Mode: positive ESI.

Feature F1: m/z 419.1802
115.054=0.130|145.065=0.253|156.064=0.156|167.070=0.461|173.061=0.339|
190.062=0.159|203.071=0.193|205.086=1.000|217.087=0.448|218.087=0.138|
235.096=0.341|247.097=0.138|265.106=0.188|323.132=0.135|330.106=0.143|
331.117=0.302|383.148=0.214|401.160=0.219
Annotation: Likely metal adduct ion. Observed at 175 s.

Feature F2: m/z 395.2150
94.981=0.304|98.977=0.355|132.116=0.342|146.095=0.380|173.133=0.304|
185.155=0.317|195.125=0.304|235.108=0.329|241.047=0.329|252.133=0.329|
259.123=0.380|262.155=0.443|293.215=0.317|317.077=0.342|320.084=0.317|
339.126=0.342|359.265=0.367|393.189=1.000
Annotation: Best ion formula, uncertain: C21H27N6O2+. A better scan would help confirm this. Observed at 185 s.

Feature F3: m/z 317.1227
96.085=0.055|97.028=0.057 <C5H5O2+>|105.033=0.233 <C7H5O+>|109.098=0.057|141.997=0.065|
149.059=1.000 <C9H9O2+ (loss of C5H12O6)>|150.060=0.083|155.117=0.065|177.122=0.057|208.032=0.057|
233.094=0.060|237.146=0.057|251.096=0.075|274.117=0.070|285.152=0.062|
293.079=0.065|299.142=0.093|315.181=0.145
Annotation: Best ion formula, uncertain: C14H21O8+. This spectrum alone may not be enough to confirm it. Observed at 214 s.

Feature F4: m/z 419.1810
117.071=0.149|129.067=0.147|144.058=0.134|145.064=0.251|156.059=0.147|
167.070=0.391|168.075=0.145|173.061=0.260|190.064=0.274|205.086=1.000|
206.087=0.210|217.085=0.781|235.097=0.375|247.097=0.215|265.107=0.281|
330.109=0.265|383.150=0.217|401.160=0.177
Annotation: Likely metal adduct ion. Observed at 215 s.

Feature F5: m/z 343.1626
105.033=0.540 <C7H5O+>|106.037=0.079|115.081=0.083|143.068=0.083 <C7H11O3+>|145.099=0.083 <C11H13+ (loss of C8H10N2O4)>|
151.110=0.106 <C10H15O+ (loss of C9H8N2O3)>|163.076=1.000 <C10H11O2+ (loss of C9H12N2O2)>|164.079=0.132|165.100=0.113 <C9H13N2O+ (loss of C10H10O3)>|172.091=0.079|
181.086=0.098 <C10H13O3+ (loss of C9H10N2O)>|195.055=0.109 <C12H7N2O+ (loss of C7H16O3)>|223.069=0.106 <C10H11N2O4+ (loss of C9H12)>|240.232=0.642|289.178=0.083|
291.196=0.121|292.181=0.098|318.112=0.102
Annotation: Likely formula C19H22N2O4 ([M+H]+, ion C19H23N2O4+). A better scan would help confirm this. Observed at 278 s.

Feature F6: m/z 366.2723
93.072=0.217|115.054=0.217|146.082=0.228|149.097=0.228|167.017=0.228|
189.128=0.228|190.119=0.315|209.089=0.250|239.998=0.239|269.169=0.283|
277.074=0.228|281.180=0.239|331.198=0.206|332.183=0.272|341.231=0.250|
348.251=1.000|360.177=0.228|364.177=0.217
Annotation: Best ion formula, uncertain: C20H36N3O3+. A better scan would help confirm this. Observed at 297 s.

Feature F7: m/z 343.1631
105.034=0.417 <C7H5O+>|115.071=0.053|121.065=0.056 <C8H9O+>|131.083=0.058 <C5H11N2O2+>|135.113=0.053 <C5H15N2O2+>|
160.983=0.063|163.075=1.000 <C10H11O2+ (loss of C9H12N2O2)>|163.101=0.061|164.078=0.126|190.010=0.053|
213.165=0.056 <C16H21+ (loss of C3H2N2O4)>|282.275=0.056|283.020=0.053|309.204=0.077|323.254=0.053|
326.281=0.058|327.242=0.053|341.260=0.053
Annotation: Best ion formula, uncertain: C19H23N2O4+. A better scan would help confirm this. Observed at 326 s.

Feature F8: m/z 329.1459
91.053=0.063 <C7H7+>|95.086=0.055 <C7H11+>|105.034=0.219 <C7H5O+>|105.069=0.063 <C8H9+>|109.095=0.060|
119.049=0.254 <C8H7O+>|137.094=0.063 <C9H13O+ (loss of C9H8N2O3)>|145.051=0.055|149.060=1.000 <C9H9O2+ (loss of C9H12N2O2)>|150.063=0.078|
157.086=0.063 <C8H13O3+ (loss of C10H8N2O)>|163.075=0.469 <C10H11O2+ (loss of C8H10N2O2)>|164.073=0.098|165.081=0.058|231.757=0.055|
295.225=0.103|303.275=0.058|311.255=0.063
Annotation: Best ion formula, uncertain: C18H21N2O4+. A better scan would help confirm this. Observed at 342 s.

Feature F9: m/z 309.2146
99.084=0.056|123.042=0.110 <C7H7O2+ (loss of C10H22N2O)>|124.048=0.113|125.099=0.054|167.101=0.054|
181.117=0.056|183.099=0.054 <C10H15O3+ (loss of C7H14N2)>|193.122=1.000 <C12H17O2+ (loss of C5H12N2O)>|194.124=0.181|215.140=0.054|
257.187=0.054 <C13H25N2O3+ (loss of C4H4)>|273.189=0.054|289.177=0.089|291.191=0.153|292.202=0.063|
293.208=0.110|307.197=0.061|307.271=0.054
Annotation: Best ion formula, uncertain: C17H29N2O3+. A better scan would help confirm this. Observed at 345 s.

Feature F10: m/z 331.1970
93.072=0.042|105.034=0.373 <C7H5O+>|119.087=0.046|147.113=0.037|149.059=1.000 <C9H9O2+ (loss of C8H19N2NaO)>|
150.063=0.140|163.081=0.046 <C7H12N2NaO+ (loss of C10H16O2)>|173.128=0.035|179.104=0.035|193.152=0.039|
225.161=0.037|233.088=0.037|249.218=0.047|261.036=0.039|289.162=0.057|
291.118=0.037|295.184=0.035|309.130=0.035
Annotation: Best ion formula, uncertain: C17H28N2NaO3+. Another ion of the same compound would help confirm this. Observed at 347 s.

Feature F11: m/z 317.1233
96.044=0.090|105.034=0.212 <C7H5O+>|121.100=0.090 <C9H13+ (loss of C5H8O8)>|128.118=0.094|139.962=0.078|
145.068=0.078|149.060=1.000 <C9H9O2+ (loss of C5H12O6)>|150.064=0.102|181.012=0.082|181.156=0.086|
194.118=0.082|235.242=0.131|245.072=0.086|263.081=0.086|286.170=0.102|
297.301=0.078|306.163=0.086|315.192=0.069
Annotation: Best ion formula, uncertain: C14H21O8+. This spectrum alone may not be enough to confirm it. Observed at 379 s.

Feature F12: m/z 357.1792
89.041=0.056|105.033=0.306 <C7H5O+>|107.086=0.048 <C8H11+>|119.050=0.062 <C8H7O+>|153.152=0.054|
163.076=1.000 <C10H11O2+ (loss of C10H14N2O2)>|177.091=0.316 <C11H13O2+ (loss of C9H12N2O2)>|253.075=0.054|263.078=0.050|281.073=0.045|
303.227=0.054|319.216=0.064|324.342=0.056|331.318=0.045|338.341=0.203|
339.347=0.052|349.303=0.050|355.281=0.060
Annotation: Best ion formula, uncertain: C20H25N2O4+. Observed at 383 s.

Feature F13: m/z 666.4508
124.999=0.092 <C2H6O4P+>|184.074=1.000|185.074=0.052
Annotation: Best ion formula, uncertain: C37H65NO7P+. Observed at 384 s.

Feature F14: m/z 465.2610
116.985=0.056|140.080=0.052|159.980=0.059|166.085=0.063|178.976=0.052|
188.099=0.061|189.109=0.059 <C9H17O4+>|203.177=0.059|215.984=0.052|217.040=0.059|
222.971=0.059|263.159=0.052|385.292=1.000 <C20H42NaO5+ (loss of HPO3)>|386.292=0.213|418.228=0.063|
431.287=0.054|455.326=0.056|463.299=0.171
Annotation: Best ion formula, uncertain: C20H43NaO8P+. Another ion of the same compound would help confirm this. Observed at 385 s.

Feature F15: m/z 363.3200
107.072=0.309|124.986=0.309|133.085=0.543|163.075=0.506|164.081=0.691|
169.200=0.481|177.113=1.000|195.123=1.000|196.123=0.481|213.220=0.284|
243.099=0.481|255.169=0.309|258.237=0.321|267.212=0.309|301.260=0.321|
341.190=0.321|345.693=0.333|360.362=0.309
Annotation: Best ion formula, uncertain: C19H43N2O4+. Another ion of the same compound would help confirm this. Observed at 401 s.

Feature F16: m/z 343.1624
105.033=0.618 <C7H5O+>|106.033=0.073|132.103=0.069 <C6H14NO2+>|135.046=0.069|141.101=0.069 <C7H13N2O+>|
163.076=1.000 <C10H11O2+ (loss of C9H12N2O2)>|164.078=0.221|198.027=0.076|201.150=0.123|217.140=0.073|
243.073=0.069 <C13H11N2O3+ (loss of C6H12O)>|251.240=0.114|254.148=0.079|282.241=0.085|285.007=0.069|
292.177=0.079|304.141=0.073|324.373=0.076
Annotation: Best ion formula, uncertain: C19H23N2O4+. A better scan would help confirm this. Observed at 420 s.

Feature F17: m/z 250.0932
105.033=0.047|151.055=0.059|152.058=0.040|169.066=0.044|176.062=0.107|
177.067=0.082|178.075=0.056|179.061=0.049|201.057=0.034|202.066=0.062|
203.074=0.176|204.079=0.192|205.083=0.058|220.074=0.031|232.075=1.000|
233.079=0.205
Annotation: Likely metal adduct ion. Observed at 439 s.

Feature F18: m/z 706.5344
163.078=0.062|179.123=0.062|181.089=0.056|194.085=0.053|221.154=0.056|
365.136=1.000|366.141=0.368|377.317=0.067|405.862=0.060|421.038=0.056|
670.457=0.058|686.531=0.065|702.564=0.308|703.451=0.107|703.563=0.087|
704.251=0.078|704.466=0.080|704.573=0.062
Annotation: Best ion formula, uncertain: C38H77NO8P+. A better scan would help confirm this. Observed at 475 s.

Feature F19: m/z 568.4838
117.091=0.083 <C6H13O2+>|133.087=0.099|177.112=0.167|220.130=0.056|221.136=0.129|
265.166=0.079|269.284=0.056 <C18H37O+>|283.260=0.062 <C18H35O2+>|327.199=0.244 <C14H31O8+>|328.202=0.105|
347.222=0.056|357.336=0.079|551.452=1.000 <C30H63O8+ (loss of NH3)>|552.457=0.355|553.456=0.099|
554.458=0.058|566.435=0.060|568.478=0.632 <precursor>
Annotation: [M+NH4]+ of C30H62O8; a weak lead is CCCCCCCCCCCCCCCCOCCOCCOCCOCCOCCOCCOCCO or something close to it. Likely class: Organooxygen compounds. Observed at 481 s.
Candidates for C30H62O8 [M+NH4]+, with the chance of each: 0.52 CCCCCCCCCCCCCCCCOCCOCCOCCOCCOCCOCCOCCO | 0.04 CCCCCCCCC(CCCCCC)COCCOCCOCCOCCOCCOCCOCCO | 0.44 other

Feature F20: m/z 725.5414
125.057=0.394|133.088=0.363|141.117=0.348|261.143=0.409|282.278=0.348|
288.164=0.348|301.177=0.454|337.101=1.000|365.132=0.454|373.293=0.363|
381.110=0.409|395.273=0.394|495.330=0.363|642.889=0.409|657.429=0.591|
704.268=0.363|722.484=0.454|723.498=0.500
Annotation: Best ion formula, uncertain: C38H77O12+. A better scan would help confirm this. Observed at 489 s.

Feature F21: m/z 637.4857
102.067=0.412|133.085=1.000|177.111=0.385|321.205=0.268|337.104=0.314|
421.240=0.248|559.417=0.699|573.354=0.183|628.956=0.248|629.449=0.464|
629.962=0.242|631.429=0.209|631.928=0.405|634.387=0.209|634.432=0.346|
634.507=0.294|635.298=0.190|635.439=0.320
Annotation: Best ion formula, uncertain: C34H69O10+. Another ion of the same compound would help confirm this. Observed at 494 s.

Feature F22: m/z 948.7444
131.082=0.800|133.089=0.900|173.151=0.667 <C10H21O2+>|175.114=0.900|185.133=0.733 <C14H17+>|
214.118=0.700 <C7H21NO4P+>|219.128=0.800|221.136=0.667|240.158=0.700 <C13H22NO3+>|265.166=0.667|
311.224=0.733|341.399=0.800|368.270=0.667|793.446=1.000|837.888=0.700|
867.602=0.767|898.572=0.700|945.717=0.733
Annotation: Best ion formula, uncertain: C56H103NO8P+. Observed at 504 s.

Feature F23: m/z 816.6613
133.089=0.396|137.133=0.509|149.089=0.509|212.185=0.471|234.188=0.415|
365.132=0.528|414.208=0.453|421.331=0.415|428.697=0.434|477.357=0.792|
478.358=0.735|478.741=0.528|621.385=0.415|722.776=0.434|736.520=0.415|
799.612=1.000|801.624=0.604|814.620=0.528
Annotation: Best ion formula, uncertain: C46H90NO10+. A better scan would help confirm this. Observed at 509 s.

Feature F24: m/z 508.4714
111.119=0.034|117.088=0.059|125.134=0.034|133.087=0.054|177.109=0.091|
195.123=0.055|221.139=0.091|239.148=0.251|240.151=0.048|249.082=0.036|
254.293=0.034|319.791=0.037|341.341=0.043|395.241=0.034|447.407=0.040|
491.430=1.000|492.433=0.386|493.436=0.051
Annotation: Best ion formula, uncertain: C32H62NO3+. A better scan would help confirm this. Observed at 518 s.

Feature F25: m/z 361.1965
105.034=0.334 <C7H5O+>|106.038=0.062|163.076=1.000 <C10H11O2+ (loss of C6H18N2O5)>|164.079=0.172
Annotation: Best ion formula, uncertain: C16H29N2O7+. Another ion of the same compound would help confirm this. Observed at 577 s.

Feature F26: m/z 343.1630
105.032=0.348 <C7H5O+>|107.043=0.040 <C2H7N2O3+>|107.968=0.049|141.119=0.034|155.109=0.033|
163.076=1.000 <C10H11O2+ (loss of C9H12N2O2)>|164.080=0.127|167.101=0.033|172.111=0.039|174.002=0.040|
174.102=0.034|199.116=0.040|211.169=0.034|341.399=0.048
Annotation: Best ion formula, uncertain: C19H23N2O4+. A better scan would help confirm this. Observed at 581 s.

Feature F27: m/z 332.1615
105.033=0.280 <C7H5O+>|106.035=0.064|109.108=0.030|119.087=0.032|133.100=0.032|
149.060=1.000 <C9H9O2+ (loss of C7H18ClNO2)>|150.064=0.148|295.196=0.038|324.917=0.033
Annotation: Likely formula C16H23ClO4 ([M+NH4]+, ion C16H27ClNO4+). A better scan would help confirm this. Observed at 585 s.
Candidates for C16H23ClO4 [M+NH4]+, with the chance of each: 0.17 O=C(OCCOCCOCCCCCCl)c1ccccc1 (in silico) | 0.83 other

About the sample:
Sample origin: Homo sapiens
Acquired on: maXis
Preparation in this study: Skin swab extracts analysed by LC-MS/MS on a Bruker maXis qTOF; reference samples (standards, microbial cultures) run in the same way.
Material: skin swab
Dataset: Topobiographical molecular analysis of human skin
